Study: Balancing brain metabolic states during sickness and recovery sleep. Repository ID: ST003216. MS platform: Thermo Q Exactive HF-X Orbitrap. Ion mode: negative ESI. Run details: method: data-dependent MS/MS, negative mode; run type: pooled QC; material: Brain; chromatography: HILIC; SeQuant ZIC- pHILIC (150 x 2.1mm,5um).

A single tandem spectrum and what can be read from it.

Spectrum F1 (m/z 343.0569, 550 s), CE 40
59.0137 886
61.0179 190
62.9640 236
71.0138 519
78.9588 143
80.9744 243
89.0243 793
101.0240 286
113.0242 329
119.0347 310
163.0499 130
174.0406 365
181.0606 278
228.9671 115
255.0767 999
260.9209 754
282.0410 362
Ranked ion formulas (unconfirmed): C16H11N2O7- 0.82. Top candidate: [M-H]- of C16H12N2O7. If C16H11N2O7-: assigned ions: 282.0410 C15H8NO5-, 255.0767 C14H11N2O3-, 113.0242 C5H5O3-, 101.0240 C4H5O3-, 71.0138 C3H3O2-, 59.0137 C2H3O2-.
